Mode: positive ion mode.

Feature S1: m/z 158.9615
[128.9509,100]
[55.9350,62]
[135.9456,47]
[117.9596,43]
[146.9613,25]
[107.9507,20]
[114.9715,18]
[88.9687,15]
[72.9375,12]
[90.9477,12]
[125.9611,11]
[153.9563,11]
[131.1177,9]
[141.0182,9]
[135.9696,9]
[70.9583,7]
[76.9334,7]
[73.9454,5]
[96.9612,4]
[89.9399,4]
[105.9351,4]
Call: Likely inorganic or metal-containing ion. Observed at 137 s.

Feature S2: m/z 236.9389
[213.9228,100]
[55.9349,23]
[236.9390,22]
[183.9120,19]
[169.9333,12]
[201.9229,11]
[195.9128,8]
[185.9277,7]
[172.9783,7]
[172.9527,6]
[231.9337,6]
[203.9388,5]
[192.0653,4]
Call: Likely inorganic or metal-containing ion. Observed at 137 s.

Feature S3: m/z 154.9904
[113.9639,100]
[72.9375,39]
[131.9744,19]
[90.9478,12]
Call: Likely inorganic or metal-containing ion. Observed at 138 s.

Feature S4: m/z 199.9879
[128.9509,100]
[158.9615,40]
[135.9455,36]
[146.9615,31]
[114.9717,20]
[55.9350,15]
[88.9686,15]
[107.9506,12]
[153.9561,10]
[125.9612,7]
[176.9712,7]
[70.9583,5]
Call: Likely inorganic or metal-containing ion. Observed at 139 s.

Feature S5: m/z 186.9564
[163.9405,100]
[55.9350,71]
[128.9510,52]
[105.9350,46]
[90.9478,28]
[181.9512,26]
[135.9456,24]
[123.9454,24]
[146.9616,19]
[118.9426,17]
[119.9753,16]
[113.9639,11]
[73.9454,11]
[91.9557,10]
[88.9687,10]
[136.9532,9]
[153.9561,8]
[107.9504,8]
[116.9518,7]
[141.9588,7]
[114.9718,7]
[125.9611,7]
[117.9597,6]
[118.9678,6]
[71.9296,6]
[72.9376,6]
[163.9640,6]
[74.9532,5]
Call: Likely inorganic or metal-containing ion. Observed at 141 s.

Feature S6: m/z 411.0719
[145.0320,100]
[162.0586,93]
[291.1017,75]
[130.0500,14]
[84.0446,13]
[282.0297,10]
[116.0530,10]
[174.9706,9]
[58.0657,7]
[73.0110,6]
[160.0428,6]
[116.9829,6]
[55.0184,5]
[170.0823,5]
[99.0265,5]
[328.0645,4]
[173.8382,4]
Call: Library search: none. Formula: undetermined. Precursor loses C5H7NO3 to 282.0297. Fragments with one fitting formula: 130.0500 C5H8NO3+, 84.0446 C4H6NO+, 58.0657 C3H8N+, 55.0184 C3H3O+. Observed at 142 s.

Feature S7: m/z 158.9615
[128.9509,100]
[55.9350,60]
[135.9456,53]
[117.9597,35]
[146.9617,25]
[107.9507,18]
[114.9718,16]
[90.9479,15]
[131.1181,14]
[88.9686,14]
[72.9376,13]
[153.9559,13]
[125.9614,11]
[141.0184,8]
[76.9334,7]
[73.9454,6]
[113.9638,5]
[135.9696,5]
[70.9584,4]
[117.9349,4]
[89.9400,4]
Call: Likely inorganic or metal-containing ion. Observed at 142 s.

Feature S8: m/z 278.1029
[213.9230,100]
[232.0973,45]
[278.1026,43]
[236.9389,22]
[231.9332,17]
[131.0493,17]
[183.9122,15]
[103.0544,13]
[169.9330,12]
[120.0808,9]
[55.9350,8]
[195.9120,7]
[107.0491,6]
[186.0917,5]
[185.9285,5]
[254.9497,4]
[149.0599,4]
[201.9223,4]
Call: C14H16NO5+; most likely C14H15NO5 as [M+H]+. No structure assigned. Much of the strong signal is not assigned to this ion. Observed at 143 s.

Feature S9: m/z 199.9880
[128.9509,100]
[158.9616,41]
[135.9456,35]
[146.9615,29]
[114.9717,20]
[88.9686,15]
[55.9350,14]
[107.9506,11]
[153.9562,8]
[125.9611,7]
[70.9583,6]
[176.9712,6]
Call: Likely inorganic or metal-containing ion. Observed at 144 s.

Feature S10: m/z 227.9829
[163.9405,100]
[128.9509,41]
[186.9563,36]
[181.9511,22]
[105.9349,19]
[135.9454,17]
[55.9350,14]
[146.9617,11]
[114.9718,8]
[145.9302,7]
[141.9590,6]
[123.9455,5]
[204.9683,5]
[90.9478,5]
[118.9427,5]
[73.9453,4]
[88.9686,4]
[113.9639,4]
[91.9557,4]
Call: Likely inorganic or metal-containing ion. Observed at 145 s.

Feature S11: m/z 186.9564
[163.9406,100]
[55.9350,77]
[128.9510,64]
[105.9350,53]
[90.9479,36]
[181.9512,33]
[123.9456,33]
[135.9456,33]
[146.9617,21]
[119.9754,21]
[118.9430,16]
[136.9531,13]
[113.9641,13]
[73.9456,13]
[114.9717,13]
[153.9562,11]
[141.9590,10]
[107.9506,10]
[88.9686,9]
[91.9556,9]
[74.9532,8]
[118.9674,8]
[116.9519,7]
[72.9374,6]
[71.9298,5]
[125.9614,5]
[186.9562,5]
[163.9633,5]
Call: Likely inorganic or metal-containing ion. Observed at 146 s.

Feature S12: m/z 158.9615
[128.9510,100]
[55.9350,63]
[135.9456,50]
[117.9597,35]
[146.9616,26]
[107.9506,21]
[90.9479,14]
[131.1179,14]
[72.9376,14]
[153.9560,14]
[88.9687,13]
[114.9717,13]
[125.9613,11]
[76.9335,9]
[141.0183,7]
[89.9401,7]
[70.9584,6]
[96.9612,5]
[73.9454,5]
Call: Likely inorganic or metal-containing ion. Observed at 148 s.

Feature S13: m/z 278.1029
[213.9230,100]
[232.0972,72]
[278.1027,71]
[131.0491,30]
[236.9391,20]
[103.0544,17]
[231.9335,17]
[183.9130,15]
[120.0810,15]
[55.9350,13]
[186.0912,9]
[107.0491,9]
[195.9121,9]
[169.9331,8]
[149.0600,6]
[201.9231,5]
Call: C14H16NO5+; most likely C14H15NO5 as [M+H]+. No structure assigned. Observed at 149 s.

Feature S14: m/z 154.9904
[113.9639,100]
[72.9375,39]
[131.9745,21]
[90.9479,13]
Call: Likely inorganic or metal-containing ion. Observed at 149 s.

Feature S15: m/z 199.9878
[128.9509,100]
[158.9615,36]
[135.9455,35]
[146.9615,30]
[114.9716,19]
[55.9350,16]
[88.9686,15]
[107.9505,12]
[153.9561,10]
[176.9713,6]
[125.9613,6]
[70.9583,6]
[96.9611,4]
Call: Likely inorganic or metal-containing ion. Observed at 149 s.

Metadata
MS platform: Q Exactive
This injection: material: Onions; method: reverse phase C18, positive ESI, Q Exactive; extract: methanol-water 1:1
Study: Burger ingredients common human diet
